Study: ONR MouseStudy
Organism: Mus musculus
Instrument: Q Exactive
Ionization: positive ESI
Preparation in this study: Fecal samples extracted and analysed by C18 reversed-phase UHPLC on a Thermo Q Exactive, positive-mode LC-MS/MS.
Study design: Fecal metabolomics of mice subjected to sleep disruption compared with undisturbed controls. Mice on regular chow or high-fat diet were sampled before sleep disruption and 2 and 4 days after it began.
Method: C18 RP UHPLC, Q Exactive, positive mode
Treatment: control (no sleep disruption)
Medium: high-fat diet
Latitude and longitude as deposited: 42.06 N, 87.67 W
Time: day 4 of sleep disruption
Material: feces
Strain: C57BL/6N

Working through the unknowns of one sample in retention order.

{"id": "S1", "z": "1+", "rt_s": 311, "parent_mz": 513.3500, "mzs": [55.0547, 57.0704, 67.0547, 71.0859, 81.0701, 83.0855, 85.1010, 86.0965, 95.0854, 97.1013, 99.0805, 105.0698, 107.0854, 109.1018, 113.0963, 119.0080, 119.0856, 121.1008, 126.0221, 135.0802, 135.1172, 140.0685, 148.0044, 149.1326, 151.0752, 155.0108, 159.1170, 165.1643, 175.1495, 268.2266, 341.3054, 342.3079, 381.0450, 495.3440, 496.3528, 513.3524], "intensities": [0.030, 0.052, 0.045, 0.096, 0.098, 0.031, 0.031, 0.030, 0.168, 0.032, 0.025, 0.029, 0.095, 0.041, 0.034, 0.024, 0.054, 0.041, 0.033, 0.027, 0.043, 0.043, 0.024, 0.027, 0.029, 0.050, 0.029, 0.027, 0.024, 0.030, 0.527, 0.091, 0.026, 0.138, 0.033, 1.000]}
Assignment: Low-mass fragments fit 165.1643 C12H21+, 159.1170 C12H15+, 149.1326 C11H17+, 135.1172 C10H15+, 121.1008 C9H13+, 119.0856 C9H11+, 109.1018 C8H13+, 107.0854 C8H11+, 105.0698 C8H9+, 97.1013 C7H13+, 95.0854 C7H11+, 86.0965 C5H12N+, 85.1010 C6H13+, 83.0855 C6H11+, 81.0701 C6H9+, 71.0859 C5H11+, 67.0547 C5H7+, 57.0704 C4H9+, 55.0547 C4H7+.

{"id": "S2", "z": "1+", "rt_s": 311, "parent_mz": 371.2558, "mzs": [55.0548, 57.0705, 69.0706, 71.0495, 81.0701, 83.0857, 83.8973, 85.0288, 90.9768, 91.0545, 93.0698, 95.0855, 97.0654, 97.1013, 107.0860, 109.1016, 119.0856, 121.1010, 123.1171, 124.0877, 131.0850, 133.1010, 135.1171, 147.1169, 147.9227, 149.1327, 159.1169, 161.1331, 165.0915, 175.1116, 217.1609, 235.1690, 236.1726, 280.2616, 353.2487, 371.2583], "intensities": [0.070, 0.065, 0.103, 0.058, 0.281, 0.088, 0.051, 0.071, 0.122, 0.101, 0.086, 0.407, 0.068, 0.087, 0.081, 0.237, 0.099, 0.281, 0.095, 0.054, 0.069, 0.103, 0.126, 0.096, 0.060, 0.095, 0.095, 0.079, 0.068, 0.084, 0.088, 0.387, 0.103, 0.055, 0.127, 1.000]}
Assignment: [M+H]+ of C24H34O3; best candidate, uncertain: 3-oxochola-4,6-dien-24-oate, CC(CCC(=O)O)C1CCC2C3C=CC4=CC(=O)CCC4(C)C3CCC12C. Likely class: Steroids and steroid derivatives. Confidence 0.56.
Possible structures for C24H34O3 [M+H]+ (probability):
56% 3-oxochola-4,6-dien-24-oate, CC(CCC(=O)O)C1CCC2C3C=CC4=CC(=O)CCC4(C)C3CCC12C
9% CC(CC(=O)O)C1CCC2C3C=CC4=CC(=O)CC(C)C4(C)C3CCC12C
7% CC(CCC(=O)O)C1CCC2C3C=CC4=CCCC(=O)C4(C)C3CCC12C
5% CC(=O)OCC(C)C1CCC2C3C=CC4=CC(=O)CCC4(C)C3CCC12C
23% none of these
Annotated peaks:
m/z 55.0548 C4H7+
m/z 57.0705 C4H9+
m/z 69.0706 C5H9+
m/z 71.0495 C4H7O+
m/z 81.0701 C6H9+
m/z 83.0857 C6H11+
m/z 85.0288 C4H5O2+
m/z 91.0545 C7H7+
m/z 93.0698 C7H9+
m/z 95.0855 C7H11+
m/z 97.0654 C6H9O+
m/z 97.1013 C7H13+
m/z 107.0860 C8H11+
m/z 109.1016 C8H13+
m/z 119.0856 C9H11+
m/z 121.1010 C9H13+
m/z 123.1171 C9H15+
m/z 131.0850 C10H11+
m/z 133.1010 C10H13+
m/z 135.1171 C10H15+
m/z 147.1169 C11H15+
m/z 149.1327 C11H17+
m/z 159.1169 C12H15+
m/z 161.1331 C12H17+
m/z 165.0915 C10H13O2+
m/z 175.1116 C12H15O+ loss of C12H20O2
m/z 235.1690 C15H23O2+ loss of C9H12O
m/z 353.2487 C24H33O2+ loss of H2O
m/z 371.2583 C24H35O3+ precursor

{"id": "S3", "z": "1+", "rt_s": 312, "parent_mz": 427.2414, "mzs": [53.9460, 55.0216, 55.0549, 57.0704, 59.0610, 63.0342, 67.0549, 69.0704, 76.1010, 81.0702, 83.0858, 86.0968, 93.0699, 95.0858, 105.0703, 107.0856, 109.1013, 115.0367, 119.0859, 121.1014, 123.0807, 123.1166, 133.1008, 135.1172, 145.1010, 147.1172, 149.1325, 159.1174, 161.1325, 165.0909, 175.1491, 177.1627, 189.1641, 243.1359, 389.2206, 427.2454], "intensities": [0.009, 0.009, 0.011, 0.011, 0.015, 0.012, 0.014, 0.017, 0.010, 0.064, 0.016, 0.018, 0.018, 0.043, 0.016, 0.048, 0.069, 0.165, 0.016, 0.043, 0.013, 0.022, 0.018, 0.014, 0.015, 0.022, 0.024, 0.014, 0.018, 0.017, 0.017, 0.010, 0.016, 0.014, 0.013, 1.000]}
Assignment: Low-mass fragments fit 161.1325 C12H17+, 159.1174 C12H15+, 149.1325 C11H17+, 147.1172 C11H15+, 145.1010 C11H13+, 135.1172 C10H15+, 133.1008 C10H13+, 123.1166 C9H15+, 121.1014 C9H13+, 119.0859 C9H11+, 109.1013 C8H13+, 107.0856 C8H11+, 105.0703 C8H9+, 95.0858 C7H11+, 93.0699 C7H9+, 86.0968 C5H12N+, 83.0858 C6H11+, 81.0702 C6H9+, 69.0704 C5H9+, 67.0549 C5H7+, 59.0610 C2H7N2+, 57.0704 C4H9+, 55.0549 C4H7+.

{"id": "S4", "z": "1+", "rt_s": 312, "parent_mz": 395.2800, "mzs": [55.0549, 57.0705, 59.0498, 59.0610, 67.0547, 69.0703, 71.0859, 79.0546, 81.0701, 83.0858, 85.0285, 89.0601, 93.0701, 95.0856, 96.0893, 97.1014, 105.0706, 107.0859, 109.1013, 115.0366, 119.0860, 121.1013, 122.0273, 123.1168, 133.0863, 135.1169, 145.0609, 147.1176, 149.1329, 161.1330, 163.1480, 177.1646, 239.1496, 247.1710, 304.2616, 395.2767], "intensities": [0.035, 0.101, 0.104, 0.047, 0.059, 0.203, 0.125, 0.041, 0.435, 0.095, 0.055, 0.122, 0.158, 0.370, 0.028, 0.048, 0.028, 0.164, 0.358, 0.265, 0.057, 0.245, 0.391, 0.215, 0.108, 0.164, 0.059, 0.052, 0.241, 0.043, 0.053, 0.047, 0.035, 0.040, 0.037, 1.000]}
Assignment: Low-mass fragments fit 163.1480 C12H19+, 161.1330 C12H17+, 149.1329 C11H17+, 147.1176 C11H15+, 135.1169 C10H15+, 123.1168 C9H15+, 121.1013 C9H13+, 119.0860 C9H11+, 109.1013 C8H13+, 107.0859 C8H11+, 105.0706 C8H9+, 97.1014 C7H13+, 95.0856 C7H11+, 93.0701 C7H9+, 89.0601 C4H9O2+, 85.0285 C4H5O2+, 83.0858 C6H11+, 81.0701 C6H9+, 79.0546 C6H7+, 71.0859 C5H11+, 69.0703 C5H9+, 67.0547 C5H7+, 59.0610 C2H7N2+, 59.0498 C3H7O+, 57.0705 C4H9+, 55.0549 C4H7+. Commonly read as 89.0601 (polyethylene glycol unit), though other structures fit.

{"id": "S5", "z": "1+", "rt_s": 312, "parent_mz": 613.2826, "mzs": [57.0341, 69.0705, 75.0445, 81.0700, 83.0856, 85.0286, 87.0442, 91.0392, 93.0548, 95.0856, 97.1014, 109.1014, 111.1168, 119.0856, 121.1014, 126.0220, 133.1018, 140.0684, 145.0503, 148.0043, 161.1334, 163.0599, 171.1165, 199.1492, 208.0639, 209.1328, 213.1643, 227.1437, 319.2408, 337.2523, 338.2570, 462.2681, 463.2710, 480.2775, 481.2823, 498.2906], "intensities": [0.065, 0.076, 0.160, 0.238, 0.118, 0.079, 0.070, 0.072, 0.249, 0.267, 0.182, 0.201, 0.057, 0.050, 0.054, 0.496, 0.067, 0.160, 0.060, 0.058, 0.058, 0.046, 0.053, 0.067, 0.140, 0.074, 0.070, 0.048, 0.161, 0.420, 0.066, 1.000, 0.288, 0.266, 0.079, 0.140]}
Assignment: Best ion formula, uncertain: C26H49N2O10S2+. Confidence 0.69.
Possible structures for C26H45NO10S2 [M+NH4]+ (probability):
16% 3-Sulfocholyltaurine, CC(CCC(=O)NCCS(=O)(=O)O)C1CCC2C3C(O)CC4CC(OS(=O)(=O)O)CCC4(C)C3CC(O)C12C
5% CC(CCC(=O)NCCS(=O)(=O)O)C1CCC2C3C(OS(=O)(=O)O)C(O)C4CC(O)CCC4(C)C3CCC12C
5% CC(CCC(=O)NCCS(=O)(=O)O)C1CCC2C3C(OS(=O)(=O)O)CC4CC(O)CCC4(C)C3CC(O)C12C
74% none of these
Annotated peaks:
m/z 57.0341 C3H5O+
m/z 69.0705 C5H9+
m/z 75.0445 C3H7O2+
m/z 81.0700 C6H9+
m/z 83.0856 C6H11+
m/z 85.0286 C4H5O2+
m/z 87.0442 C4H7O2+
m/z 91.0392 C3H7O3+
m/z 93.0548 C3H9O3+
m/z 95.0856 C7H11+
m/z 97.1014 C7H13+
m/z 109.1014 C8H13+
m/z 111.1168 C8H15+
m/z 119.0856 C9H11+
m/z 121.1014 C9H13+
m/z 126.0220 C2H8NO3S+
m/z 133.1018 C10H13+
m/z 145.0503 C6H9O4+
m/z 161.1334 C12H17+
m/z 163.0599 C6H11O5+
m/z 171.1165 C13H15+
m/z 199.1492 C15H19+
m/z 208.0639 C7H14NO4S+
m/z 213.1643 C16H21+
m/z 227.1437 C16H19O+
m/z 480.2775 C22H42NO10+ loss of C4H7NS2
m/z 498.2906 C23H48NO6S2+ loss of C3HNO4

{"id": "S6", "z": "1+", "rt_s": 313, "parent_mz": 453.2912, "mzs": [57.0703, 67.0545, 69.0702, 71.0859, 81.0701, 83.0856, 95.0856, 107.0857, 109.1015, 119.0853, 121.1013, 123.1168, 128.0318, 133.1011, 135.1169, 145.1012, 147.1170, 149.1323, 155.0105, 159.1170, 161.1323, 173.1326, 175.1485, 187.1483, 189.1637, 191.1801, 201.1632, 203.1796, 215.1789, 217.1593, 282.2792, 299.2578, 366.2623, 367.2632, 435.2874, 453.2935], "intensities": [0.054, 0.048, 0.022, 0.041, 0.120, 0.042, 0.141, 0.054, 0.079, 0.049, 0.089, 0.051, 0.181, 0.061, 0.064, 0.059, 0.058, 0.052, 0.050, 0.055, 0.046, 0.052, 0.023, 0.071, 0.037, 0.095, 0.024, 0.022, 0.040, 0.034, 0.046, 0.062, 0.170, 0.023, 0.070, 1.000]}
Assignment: Low-mass fragments fit 173.1326 C13H17+, 161.1323 C12H17+, 159.1170 C12H15+, 149.1323 C11H17+, 147.1170 C11H15+, 145.1012 C11H13+, 135.1169 C10H15+, 133.1011 C10H13+, 123.1168 C9H15+, 121.1013 C9H13+, 119.0853 C9H11+, 109.1015 C8H13+, 107.0857 C8H11+, 95.0856 C7H11+, 83.0856 C6H11+, 81.0701 C6H9+, 71.0859 C5H11+, 69.0702 C5H9+, 67.0545 C5H7+, 57.0703 C4H9+.

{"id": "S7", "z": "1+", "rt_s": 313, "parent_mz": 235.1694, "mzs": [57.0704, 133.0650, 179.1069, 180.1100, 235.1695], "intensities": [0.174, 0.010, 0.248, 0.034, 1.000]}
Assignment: Likely 3,5-Ditert-butyl-4-hydroxybenzaldehyde, CC(C)(C)c1cc(C=O)cc(C(C)(C)C)c1O (C15H22O2, [M+H]+). Confidence 0.88.
Possible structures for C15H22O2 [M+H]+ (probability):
88% 3,5-Ditert-butyl-4-hydroxybenzaldehyde, CC(C)(C)c1cc(C=O)cc(C(C)(C)C)c1O
6% 3,5-Di-tert-butylsalicylaldehyde, CC(C)(C)c1cc(C=O)c(O)c(C(C)(C)C)c1
6% none of these
Annotated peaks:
m/z 57.0704 C4H9+ (piece *C(C)(C)C)
m/z 133.0650 C9H9O+ loss of C6H14O
m/z 179.1069 C11H15O2+ (piece *c1cc(C=O)cc(C(C)(C)C)c1O)
m/z 235.1695 C15H23O2+ precursor

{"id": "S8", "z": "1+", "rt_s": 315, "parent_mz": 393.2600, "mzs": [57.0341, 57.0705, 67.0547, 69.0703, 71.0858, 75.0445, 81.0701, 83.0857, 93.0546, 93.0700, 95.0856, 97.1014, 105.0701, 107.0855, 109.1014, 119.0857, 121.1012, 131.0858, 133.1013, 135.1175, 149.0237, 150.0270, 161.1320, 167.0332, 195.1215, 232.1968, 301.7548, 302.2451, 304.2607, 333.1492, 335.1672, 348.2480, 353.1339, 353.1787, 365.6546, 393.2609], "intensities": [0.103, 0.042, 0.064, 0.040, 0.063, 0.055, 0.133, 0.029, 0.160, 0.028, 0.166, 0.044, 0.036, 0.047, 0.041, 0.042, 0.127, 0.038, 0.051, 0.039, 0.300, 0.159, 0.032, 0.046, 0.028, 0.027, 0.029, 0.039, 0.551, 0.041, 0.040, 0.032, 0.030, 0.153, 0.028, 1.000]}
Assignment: Best ion formula, uncertain: C21H38NaO5+. This ion alone may not settle the call. Confidence 0.88.
Annotated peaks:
m/z 57.0341 C3H5O+
m/z 57.0705 C4H9+
m/z 67.0547 C5H7+
m/z 69.0703 C5H9+
m/z 71.0858 C5H11+
m/z 75.0445 C3H7O2+
m/z 81.0701 C6H9+
m/z 83.0857 C6H11+
m/z 93.0546 C3H9O3+
m/z 93.0700 C7H9+
m/z 95.0856 C7H11+
m/z 97.1014 C7H13+
m/z 105.0701 C8H9+
m/z 107.0855 C8H11+
m/z 109.1014 C8H13+
m/z 119.0857 C9H11+
m/z 121.1012 C9H13+
m/z 131.0858 C10H11+
m/z 133.1013 C10H13+
m/z 135.1175 C10H15+
m/z 161.1320 C12H17+
m/z 195.1215 C8H19O5+ loss of C13H19Na
m/z 393.2609 C21H38NaO5+ precursor

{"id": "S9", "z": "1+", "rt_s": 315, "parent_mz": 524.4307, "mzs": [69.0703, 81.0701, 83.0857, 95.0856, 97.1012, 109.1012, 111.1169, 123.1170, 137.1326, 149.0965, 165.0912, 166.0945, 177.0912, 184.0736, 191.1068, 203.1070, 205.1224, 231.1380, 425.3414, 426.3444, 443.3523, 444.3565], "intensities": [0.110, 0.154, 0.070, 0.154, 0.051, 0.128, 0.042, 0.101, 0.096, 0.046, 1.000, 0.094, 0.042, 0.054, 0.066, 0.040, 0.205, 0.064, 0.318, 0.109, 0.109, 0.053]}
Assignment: C31H58NO5+; most likely C31H54O5 as [M+NH4]+. No structure assigned. Confidence 0.80.
Annotated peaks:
m/z 69.0703 C5H9+
m/z 81.0701 C6H9+
m/z 83.0857 C6H11+
m/z 95.0856 C7H11+
m/z 97.1012 C7H13+
m/z 109.1012 C8H13+
m/z 111.1169 C8H15+
m/z 123.1170 C9H15+
m/z 137.1326 C10H17+
m/z 149.0965 C10H13O+
m/z 165.0912 C10H13O2+
m/z 177.0912 C11H13O2+
m/z 191.1068 C12H15O2+
m/z 203.1070 C13H15O2+
m/z 205.1224 C13H17O2+
m/z 231.1380 C15H19O2+
m/z 425.3414 C29H45O2+ loss of C2H13NO3
m/z 443.3523 C29H47O3+ loss of C2H11NO2

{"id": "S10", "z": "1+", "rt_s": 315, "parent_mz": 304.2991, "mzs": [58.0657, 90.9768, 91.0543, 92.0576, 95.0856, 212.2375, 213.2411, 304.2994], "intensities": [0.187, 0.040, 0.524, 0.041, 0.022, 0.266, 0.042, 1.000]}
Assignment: Likely Benzododecinium, CCCCCCCCCCCC[N+](C)(C)Cc1ccccc1 or a close isomer (C21H38N, [M]+). Likely class: Benzene and substituted derivatives. Confidence 0.80.
Possible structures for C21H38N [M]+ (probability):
80% Benzododecinium, CCCCCCCCCCCC[N+](C)(C)Cc1ccccc1
20% none of these
Annotated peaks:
m/z 58.0657 C3H8N+
m/z 91.0543 C7H7+
m/z 95.0856 C7H11+
m/z 212.2375 C14H30N+ loss of C7H8
m/z 304.2994 C21H38N+ precursor

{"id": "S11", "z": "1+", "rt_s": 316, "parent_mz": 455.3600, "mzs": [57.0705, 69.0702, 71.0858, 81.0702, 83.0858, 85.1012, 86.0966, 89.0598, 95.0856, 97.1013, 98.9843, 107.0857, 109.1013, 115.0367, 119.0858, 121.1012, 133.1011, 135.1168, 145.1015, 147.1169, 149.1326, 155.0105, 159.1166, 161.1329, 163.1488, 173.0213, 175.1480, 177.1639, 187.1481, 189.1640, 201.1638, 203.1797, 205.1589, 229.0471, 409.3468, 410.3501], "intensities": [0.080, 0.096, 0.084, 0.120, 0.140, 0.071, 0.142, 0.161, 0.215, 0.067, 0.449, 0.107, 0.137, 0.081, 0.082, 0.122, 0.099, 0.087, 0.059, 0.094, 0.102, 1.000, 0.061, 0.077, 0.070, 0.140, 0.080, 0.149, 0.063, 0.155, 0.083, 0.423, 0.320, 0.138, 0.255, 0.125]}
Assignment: Low-mass fragments fit 163.1488 C12H19+, 161.1329 C12H17+, 159.1166 C12H15+, 149.1326 C11H17+, 147.1169 C11H15+, 145.1015 C11H13+, 135.1168 C10H15+, 133.1011 C10H13+, 121.1012 C9H13+, 119.0858 C9H11+, 109.1013 C8H13+, 107.0857 C8H11+, 97.1013 C7H13+, 95.0856 C7H11+, 89.0598 C4H9O2+, 86.0966 C5H12N+, 85.1012 C6H13+, 83.0858 C6H11+, 81.0702 C6H9+, 71.0858 C5H11+, 69.0702 C5H9+, 57.0705 C4H9+. Commonly read as 89.0598 (polyethylene glycol unit), though other structures fit.

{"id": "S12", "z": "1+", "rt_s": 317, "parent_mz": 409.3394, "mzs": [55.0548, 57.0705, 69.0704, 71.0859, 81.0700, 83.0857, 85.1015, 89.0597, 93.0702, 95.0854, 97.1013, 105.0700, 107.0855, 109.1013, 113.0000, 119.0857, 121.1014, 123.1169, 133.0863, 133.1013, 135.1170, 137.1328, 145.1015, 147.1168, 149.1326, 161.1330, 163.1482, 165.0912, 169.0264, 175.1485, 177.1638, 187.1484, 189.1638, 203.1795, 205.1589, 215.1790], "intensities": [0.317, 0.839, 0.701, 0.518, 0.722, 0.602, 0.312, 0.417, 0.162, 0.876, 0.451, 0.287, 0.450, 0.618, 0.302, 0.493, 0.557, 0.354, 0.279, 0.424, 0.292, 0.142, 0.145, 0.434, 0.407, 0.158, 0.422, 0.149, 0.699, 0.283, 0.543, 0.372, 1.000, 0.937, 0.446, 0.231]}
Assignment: Low-mass fragments fit 163.1482 C12H19+, 161.1330 C12H17+, 149.1326 C11H17+, 147.1168 C11H15+, 145.1015 C11H13+, 137.1328 C10H17+, 135.1170 C10H15+, 133.1013 C10H13+, 123.1169 C9H15+, 121.1014 C9H13+, 119.0857 C9H11+, 109.1013 C8H13+, 107.0855 C8H11+, 105.0700 C8H9+, 97.1013 C7H13+, 95.0854 C7H11+, 93.0702 C7H9+, 89.0597 C4H9O2+, 85.1015 C6H13+, 83.0857 C6H11+, 81.0700 C6H9+, 71.0859 C5H11+, 69.0704 C5H9+, 57.0705 C4H9+, 55.0548 C4H7+. Commonly read as 89.0597 (polyethylene glycol unit), though other structures fit.

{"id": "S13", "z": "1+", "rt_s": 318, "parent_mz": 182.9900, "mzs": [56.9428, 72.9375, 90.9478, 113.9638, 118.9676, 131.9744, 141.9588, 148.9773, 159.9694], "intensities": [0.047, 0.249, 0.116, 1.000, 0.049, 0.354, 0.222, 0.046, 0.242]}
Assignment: Likely inorganic or metal-containing ion. Confidence 0.80.

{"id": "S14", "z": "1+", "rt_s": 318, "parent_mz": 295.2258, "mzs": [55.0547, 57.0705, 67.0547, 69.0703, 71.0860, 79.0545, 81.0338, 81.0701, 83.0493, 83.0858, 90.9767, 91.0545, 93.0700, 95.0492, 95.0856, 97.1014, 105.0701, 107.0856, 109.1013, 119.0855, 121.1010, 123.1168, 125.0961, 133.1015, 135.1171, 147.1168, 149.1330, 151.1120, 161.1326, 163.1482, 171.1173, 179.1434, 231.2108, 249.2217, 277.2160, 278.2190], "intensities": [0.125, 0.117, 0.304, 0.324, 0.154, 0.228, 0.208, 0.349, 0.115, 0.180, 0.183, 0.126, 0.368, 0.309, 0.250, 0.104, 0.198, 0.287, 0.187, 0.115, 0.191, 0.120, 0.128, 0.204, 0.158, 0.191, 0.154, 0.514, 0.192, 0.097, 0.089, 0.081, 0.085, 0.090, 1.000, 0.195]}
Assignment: C18H31O3+; most likely C18H30O3 as [M+H]+. No structure assigned. Likely class: Fatty Acyls. Confidence 0.99.
Annotated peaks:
m/z 55.0547 C4H7+
m/z 57.0705 C4H9+
m/z 67.0547 C5H7+
m/z 69.0703 C5H9+
m/z 71.0860 C5H11+
m/z 79.0545 C6H7+
m/z 81.0338 C5H5O+
m/z 81.0701 C6H9+
m/z 83.0493 C5H7O+
m/z 83.0858 C6H11+
m/z 91.0545 C7H7+
m/z 93.0700 C7H9+
m/z 95.0492 C6H7O+
m/z 95.0856 C7H11+
m/z 97.1014 C7H13+ loss of C11H18O3
m/z 105.0701 C8H9+ loss of C10H22O3
m/z 107.0856 C8H11+ loss of C10H20O3
m/z 109.1013 C8H13+ loss of C10H18O3
m/z 119.0855 C9H11+ loss of C9H20O3
m/z 121.1010 C9H13+ loss of C9H18O3
m/z 123.1168 C9H15+ loss of C9H16O3
m/z 125.0961 C8H13O+ loss of C10H18O2
m/z 133.1015 C10H13+ loss of C8H18O3
m/z 135.1171 C10H15+ loss of C8H16O3
m/z 147.1168 C11H15+ loss of C7H16O3
m/z 149.1330 C11H17+ loss of C7H14O3
m/z 151.1120 C10H15O+ loss of C8H16O2
m/z 161.1326 C12H17+ loss of C6H14O3
m/z 163.1482 C12H19+ loss of C6H12O3
m/z 179.1434 C12H19O+ loss of C6H12O2
m/z 231.2108 C17H27+ loss of CH2O2 + H2O
m/z 249.2217 C17H29O+ loss of CH2O2
m/z 277.2160 C18H29O2+ loss of H2O

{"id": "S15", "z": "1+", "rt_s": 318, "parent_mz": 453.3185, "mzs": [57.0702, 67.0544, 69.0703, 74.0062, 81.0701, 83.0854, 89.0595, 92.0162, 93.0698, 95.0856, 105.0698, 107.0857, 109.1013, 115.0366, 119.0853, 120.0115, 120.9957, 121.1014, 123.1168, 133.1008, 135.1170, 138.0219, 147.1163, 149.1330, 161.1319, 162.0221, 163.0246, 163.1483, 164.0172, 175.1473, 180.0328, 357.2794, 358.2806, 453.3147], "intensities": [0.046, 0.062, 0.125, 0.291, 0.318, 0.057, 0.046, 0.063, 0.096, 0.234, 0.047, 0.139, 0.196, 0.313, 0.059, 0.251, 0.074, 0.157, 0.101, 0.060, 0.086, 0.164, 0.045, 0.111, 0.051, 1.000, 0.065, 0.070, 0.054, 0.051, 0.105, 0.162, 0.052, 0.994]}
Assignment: Low-mass fragments fit 163.1483 C12H19+, 149.1330 C11H17+, 135.1170 C10H15+, 133.1008 C10H13+, 123.1168 C9H15+, 121.1014 C9H13+, 119.0853 C9H11+, 109.1013 C8H13+, 107.0857 C8H11+, 95.0856 C7H11+, 93.0698 C7H9+, 83.0854 C6H11+, 81.0701 C6H9+, 69.0703 C5H9+, 67.0544 C5H7+.

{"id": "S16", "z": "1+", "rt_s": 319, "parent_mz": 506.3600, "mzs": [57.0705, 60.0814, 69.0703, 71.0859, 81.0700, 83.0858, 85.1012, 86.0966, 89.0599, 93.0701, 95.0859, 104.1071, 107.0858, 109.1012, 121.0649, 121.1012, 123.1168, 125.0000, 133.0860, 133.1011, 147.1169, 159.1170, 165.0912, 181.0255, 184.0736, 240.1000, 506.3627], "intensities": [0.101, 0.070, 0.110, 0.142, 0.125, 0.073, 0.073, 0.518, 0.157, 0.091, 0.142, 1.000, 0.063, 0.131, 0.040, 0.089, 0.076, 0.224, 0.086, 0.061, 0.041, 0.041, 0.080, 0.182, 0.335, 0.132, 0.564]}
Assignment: C26H53NO6P+; most likely C26H52NO6P as [M+H]+. No structure assigned. Likely class: Glycerophospholipids. Confidence 0.85.
Annotated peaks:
m/z 57.0705 C4H9+
m/z 60.0814 C3H10N+
m/z 69.0703 C5H9+
m/z 71.0859 C5H11+
m/z 81.0700 C6H9+
m/z 83.0858 C6H11+
m/z 85.1012 C6H13+
m/z 86.0966 C5H12N+
m/z 93.0701 C7H9+
m/z 95.0859 C7H11+
m/z 104.1071 C5H14NO+
m/z 107.0858 C8H11+
m/z 109.1012 C8H13+
m/z 121.0649 C8H9O+
m/z 121.1012 C9H13+
m/z 123.1168 C9H15+
m/z 125.0000 C2H6O4P+
m/z 133.1011 C10H13+
m/z 147.1169 C11H15+
m/z 159.1170 C12H15+
m/z 165.0912 C10H13O2+
m/z 181.0255 C5H10O5P+
m/z 184.0736 C5H15NO4P+
m/z 240.1000 C8H19NO5P+
m/z 506.3627 C26H53NO6P+ precursor
